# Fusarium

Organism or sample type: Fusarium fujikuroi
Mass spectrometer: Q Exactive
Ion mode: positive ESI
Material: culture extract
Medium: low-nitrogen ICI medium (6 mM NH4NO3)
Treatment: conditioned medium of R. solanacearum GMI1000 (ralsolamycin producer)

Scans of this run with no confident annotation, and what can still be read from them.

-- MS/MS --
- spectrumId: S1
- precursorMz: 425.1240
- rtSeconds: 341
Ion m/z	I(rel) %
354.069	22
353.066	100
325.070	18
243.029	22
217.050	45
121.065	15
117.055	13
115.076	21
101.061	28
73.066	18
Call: By mass alone: 117.055 C5H9O3+, 115.076 C6H11O2+, 101.061 C5H9O2+. Formula: undetermined. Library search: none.

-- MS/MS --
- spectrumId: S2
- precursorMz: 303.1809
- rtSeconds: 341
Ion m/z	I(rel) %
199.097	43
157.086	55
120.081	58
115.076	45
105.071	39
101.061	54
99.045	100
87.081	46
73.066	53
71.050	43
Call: By mass alone: 120.081 C8H10N+, 115.076 C6H11O2+, 101.061 C5H9O2+, 99.045 C5H7O2+, 87.081 C5H11O+, 73.066 C4H9O+, 71.050 C4H7O+. Often a marker: 120.081 (phenylalanine immonium); isomers are possible. Formula: undetermined. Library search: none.

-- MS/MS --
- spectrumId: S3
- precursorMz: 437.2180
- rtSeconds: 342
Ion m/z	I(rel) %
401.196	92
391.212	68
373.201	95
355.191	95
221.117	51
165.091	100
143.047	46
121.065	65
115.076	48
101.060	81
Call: By mass alone: 115.076 C6H11O2+, 101.060 C5H9O2+. Formula: undetermined. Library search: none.

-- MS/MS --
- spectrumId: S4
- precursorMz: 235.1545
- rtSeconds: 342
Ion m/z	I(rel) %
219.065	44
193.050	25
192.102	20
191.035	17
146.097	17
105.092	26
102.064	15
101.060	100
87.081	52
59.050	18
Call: By mass alone: 146.097 C10H12N+, 105.092 C5H13O2+, 101.060 C5H9O2+, 87.081 C5H11O+. Formula: undetermined. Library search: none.

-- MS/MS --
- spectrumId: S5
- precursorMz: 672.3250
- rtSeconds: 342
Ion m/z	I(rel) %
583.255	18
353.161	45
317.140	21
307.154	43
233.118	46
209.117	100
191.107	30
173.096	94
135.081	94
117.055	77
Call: By mass alone: 117.055 C5H9O3+. Formula: undetermined. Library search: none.

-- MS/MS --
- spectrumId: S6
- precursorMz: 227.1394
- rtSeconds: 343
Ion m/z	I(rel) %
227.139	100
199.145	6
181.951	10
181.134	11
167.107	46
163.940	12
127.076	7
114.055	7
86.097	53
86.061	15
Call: Ion formula probably C11H19N2O3+. Confidence 0.84.
Peak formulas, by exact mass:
  86.061: C4H8NO+ (C7H11NO2 lost)
  86.097: C5H12N+ (C6H7NO3 lost)
  114.055: C5H8NO2+ (C6H11NO lost)
  127.076: C7H11O2+ (C4H8N2O lost)
  167.107: C10H15O2+ (CH4N2O lost)
  181.134: C10H17N2O+ (CH2O2 lost)
  199.145: C10H19N2O2+ (CO lost)
  227.139: C11H19N2O3+ precursor

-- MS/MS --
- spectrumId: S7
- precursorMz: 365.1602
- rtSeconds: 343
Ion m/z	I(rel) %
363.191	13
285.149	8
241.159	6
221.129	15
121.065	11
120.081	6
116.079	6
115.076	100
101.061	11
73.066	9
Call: By mass alone: 120.081 C8H10N+, 115.076 C6H11O2+, 101.061 C5H9O2+, 73.066 C4H9O+. Tentative formulas, best first: C20H21N4O3+, score 0.45. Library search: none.

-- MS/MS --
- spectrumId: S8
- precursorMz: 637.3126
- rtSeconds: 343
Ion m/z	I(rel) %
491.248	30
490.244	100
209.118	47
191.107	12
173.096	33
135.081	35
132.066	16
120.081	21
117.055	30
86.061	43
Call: By mass alone: 132.066 C5H10NO3+, 120.081 C8H10N+, 117.055 C5H9O3+, 86.061 C4H8NO+. Often a marker: 120.081 (phenylalanine immonium); isomers are possible. Formula: undetermined. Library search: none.

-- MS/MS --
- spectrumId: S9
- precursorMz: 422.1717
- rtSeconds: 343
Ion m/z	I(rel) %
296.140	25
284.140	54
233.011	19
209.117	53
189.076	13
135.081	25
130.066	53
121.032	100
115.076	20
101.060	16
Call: By mass alone: 130.066 C9H8N+, 115.076 C6H11O2+, 101.060 C5H9O2+. Often a marker: 130.066 (indole methylene); isomers are possible. Formula: undetermined. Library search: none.

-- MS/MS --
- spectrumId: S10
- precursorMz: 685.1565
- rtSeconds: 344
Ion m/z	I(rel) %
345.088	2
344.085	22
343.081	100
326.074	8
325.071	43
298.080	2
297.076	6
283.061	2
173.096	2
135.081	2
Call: The ion at 343.081 would be the monomer if this is a proton-bound dimer. Tentative formulas, best first: C24H33N2O21+, score 0.26; C36H29O14+, score 0.15. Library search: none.

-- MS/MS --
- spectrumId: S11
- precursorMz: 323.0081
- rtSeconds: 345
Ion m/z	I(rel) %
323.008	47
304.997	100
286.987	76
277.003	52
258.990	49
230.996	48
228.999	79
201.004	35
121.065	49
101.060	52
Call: Neutral losses: CH2O2 to 277.003. By mass alone: 101.060 C5H9O2+. Tentative formulas, best first: C10H11O10S+, score 0.15. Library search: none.

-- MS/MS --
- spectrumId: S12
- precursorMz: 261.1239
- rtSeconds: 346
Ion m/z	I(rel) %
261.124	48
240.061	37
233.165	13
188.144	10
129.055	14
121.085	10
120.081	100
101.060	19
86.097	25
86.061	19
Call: Likely formula C14H16N2O3 ([M+H]+, ion C14H17N2O3+). Class: Carboxylic acids and derivatives. Confidence 0.82.
Peak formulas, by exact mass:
  86.061: C4H8NO+ (C10H9NO2 lost)
  86.097: C5H12N+ (C9H5NO3 lost)
  101.060: C5H9O2+ (C9H8N2O lost)
  120.081: C8H10N+ (C6H7NO3 lost)
  129.055: C6H9O3+ (C8H8N2 lost)
  261.124: C14H17N2O3+ precursor

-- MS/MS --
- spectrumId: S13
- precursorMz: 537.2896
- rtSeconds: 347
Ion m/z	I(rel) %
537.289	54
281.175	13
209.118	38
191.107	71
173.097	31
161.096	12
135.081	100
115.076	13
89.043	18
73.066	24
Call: By mass alone: 115.076 C6H11O2+, 73.066 C4H9O+. Formula: undetermined. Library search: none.

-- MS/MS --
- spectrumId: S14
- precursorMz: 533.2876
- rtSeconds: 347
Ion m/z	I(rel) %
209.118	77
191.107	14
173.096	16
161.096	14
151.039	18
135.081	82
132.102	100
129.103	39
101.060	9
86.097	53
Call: By mass alone: 132.102 C6H14NO2+, 129.103 C6H13N2O+, 101.060 C5H9O2+, 86.097 C5H12N+. Often a marker: 86.097 (leucine or isoleucine immonium); isomers are possible. Formula: undetermined. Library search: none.

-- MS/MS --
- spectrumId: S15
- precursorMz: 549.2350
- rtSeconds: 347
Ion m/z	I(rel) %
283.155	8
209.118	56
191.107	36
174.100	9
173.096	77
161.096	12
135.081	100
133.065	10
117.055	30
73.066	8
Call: By mass alone: 117.055 C5H9O3+, 73.066 C4H9O+. Formula: undetermined. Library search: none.

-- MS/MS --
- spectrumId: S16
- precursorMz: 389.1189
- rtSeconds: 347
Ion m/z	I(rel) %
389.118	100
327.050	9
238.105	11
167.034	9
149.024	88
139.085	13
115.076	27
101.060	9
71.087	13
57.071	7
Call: By mass alone: 115.076 C6H11O2+, 101.060 C5H9O2+, 71.087 C5H11+. Formula: undetermined. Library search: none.

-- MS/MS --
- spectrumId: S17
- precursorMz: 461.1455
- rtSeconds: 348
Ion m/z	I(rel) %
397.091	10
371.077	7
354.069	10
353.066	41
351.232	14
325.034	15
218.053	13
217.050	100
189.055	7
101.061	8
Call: By mass alone: 101.061 C5H9O2+. Tentative formulas, best first: C24H21N4O6+, score 0.09. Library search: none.

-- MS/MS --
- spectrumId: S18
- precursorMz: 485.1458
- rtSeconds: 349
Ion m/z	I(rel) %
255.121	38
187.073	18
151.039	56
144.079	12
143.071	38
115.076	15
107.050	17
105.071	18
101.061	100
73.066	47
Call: By mass alone: 115.076 C6H11O2+, 107.050 C7H7O+, 105.071 C8H9+, 101.061 C5H9O2+, 73.066 C4H9O+. Formula: undetermined. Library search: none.

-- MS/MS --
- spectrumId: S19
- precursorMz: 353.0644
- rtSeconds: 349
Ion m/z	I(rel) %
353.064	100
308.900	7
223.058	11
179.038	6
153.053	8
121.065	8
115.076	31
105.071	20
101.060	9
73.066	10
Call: By mass alone: 115.076 C6H11O2+, 105.071 C8H9+, 101.060 C5H9O2+, 73.066 C4H9O+. Formula: undetermined. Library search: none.

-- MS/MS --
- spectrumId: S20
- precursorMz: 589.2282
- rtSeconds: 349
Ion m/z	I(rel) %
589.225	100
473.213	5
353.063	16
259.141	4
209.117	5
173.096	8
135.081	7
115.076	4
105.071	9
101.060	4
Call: By mass alone: 115.076 C6H11O2+, 105.071 C8H9+, 101.060 C5H9O2+. Formula: undetermined. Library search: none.

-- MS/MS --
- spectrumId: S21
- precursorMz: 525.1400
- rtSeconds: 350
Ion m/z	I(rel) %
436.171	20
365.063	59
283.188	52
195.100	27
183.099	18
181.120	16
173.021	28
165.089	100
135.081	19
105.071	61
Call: By mass alone: 105.071 C8H9+. Formula: undetermined. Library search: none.

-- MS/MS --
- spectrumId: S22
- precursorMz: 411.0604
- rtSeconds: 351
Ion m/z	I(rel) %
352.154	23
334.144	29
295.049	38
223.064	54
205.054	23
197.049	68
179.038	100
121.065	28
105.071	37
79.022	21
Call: By mass alone: 105.071 C8H9+. Tentative formulas, best first: C15H15N4O8S+, score 0.29. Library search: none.

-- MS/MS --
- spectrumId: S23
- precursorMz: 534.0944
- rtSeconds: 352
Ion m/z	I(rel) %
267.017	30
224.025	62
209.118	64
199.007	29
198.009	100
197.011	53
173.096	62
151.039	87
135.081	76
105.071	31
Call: By mass alone: 105.071 C8H9+. Formula: undetermined. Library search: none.

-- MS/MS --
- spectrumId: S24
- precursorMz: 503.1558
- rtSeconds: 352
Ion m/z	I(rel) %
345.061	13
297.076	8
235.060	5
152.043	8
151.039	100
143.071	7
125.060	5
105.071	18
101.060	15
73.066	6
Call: By mass alone: 105.071 C8H9+, 101.060 C5H9O2+, 73.066 C4H9O+. Formula: undetermined. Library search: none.

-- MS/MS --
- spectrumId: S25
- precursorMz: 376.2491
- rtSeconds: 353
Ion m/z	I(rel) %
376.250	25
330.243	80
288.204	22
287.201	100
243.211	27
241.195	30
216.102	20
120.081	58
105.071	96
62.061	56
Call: Tentative formulas, best first: C22H34NO4+, score 0.88. If right, neutral C22H33NO4, [M+H]+. Under C22H34NO4+: assigned ions: 330.243 C21H32NO2+, 287.201 C19H27O2+, 243.211 C18H27+, 241.195 C18H25+, 216.102 C13H14NO2+, 120.081 C8H10N+, 105.071 C8H9+, 62.061 C2H8NO+. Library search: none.

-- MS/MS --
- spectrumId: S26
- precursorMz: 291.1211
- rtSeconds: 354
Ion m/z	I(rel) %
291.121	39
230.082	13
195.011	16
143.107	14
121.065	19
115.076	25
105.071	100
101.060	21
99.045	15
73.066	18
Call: By mass alone: 143.107 C8H15O2+, 115.076 C6H11O2+, 105.071 C8H9+, 101.060 C5H9O2+, 99.045 C5H7O2+, 73.066 C4H9O+. Formula: undetermined. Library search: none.

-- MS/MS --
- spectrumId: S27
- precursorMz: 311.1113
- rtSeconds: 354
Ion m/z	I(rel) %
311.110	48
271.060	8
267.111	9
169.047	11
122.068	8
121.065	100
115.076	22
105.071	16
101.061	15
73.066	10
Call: Ion formula probably C15H19O7+. This spectrum alone may not be enough to confirm it. Confidence 0.73.
Peak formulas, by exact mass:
  73.066: C4H9O+
  101.061: C5H9O2+
  105.071: C8H9+
  115.076: C6H11O2+ (C9H8O5 lost)

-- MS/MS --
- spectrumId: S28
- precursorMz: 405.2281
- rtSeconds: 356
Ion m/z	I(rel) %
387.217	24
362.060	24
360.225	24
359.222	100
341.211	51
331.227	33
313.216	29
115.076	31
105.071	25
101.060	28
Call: By mass alone: 115.076 C6H11O2+, 105.071 C8H9+, 101.060 C5H9O2+. Formula: undetermined. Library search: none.

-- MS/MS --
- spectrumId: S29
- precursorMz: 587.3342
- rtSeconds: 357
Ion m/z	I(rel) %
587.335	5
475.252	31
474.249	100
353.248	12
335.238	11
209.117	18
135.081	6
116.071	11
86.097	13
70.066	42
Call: By mass alone: 116.071 C5H10NO2+, 86.097 C5H12N+, 70.066 C4H8N+. Often a marker: 70.066 (proline immonium); isomers are possible. Formula: undetermined. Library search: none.

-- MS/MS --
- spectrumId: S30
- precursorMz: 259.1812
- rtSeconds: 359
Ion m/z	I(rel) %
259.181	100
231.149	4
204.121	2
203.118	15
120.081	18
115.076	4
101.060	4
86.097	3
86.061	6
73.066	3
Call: Neutral losses: C4H8 to 203.118. By mass alone: 120.081 C8H10N+, 86.097 C5H12N+, 86.061 C4H8NO+, 73.066 C4H9O+. Often a marker: 120.081 (phenylalanine immonium), 86.097 (leucine or isoleucine immonium); isomers are possible. Tentative formulas, best first: C16H23N2O+, score 0.26. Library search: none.

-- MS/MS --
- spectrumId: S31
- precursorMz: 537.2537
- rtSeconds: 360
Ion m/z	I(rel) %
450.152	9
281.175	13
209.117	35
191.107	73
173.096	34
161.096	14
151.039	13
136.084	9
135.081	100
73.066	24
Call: By mass alone: 73.066 C4H9O+. Formula: undetermined. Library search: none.

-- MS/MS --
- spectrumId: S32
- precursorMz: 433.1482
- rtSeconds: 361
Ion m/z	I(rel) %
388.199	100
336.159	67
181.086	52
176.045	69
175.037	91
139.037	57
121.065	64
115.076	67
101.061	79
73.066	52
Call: By mass alone: 115.076 C6H11O2+, 101.061 C5H9O2+, 73.066 C4H9O+. Formula: undetermined. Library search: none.

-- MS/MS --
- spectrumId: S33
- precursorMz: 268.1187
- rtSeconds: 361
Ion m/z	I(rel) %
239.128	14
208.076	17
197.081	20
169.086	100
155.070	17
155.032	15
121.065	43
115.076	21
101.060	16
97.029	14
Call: By mass alone: 115.076 C6H11O2+, 101.060 C5H9O2+, 97.029 C5H5O2+. Tentative formulas, best first: C13H18NO5+, score 0.30. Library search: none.

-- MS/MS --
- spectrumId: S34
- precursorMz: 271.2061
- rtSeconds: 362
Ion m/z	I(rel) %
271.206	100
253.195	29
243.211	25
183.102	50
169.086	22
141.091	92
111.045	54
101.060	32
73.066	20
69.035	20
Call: The ion is C19H27O+. Possibly formed in the source.
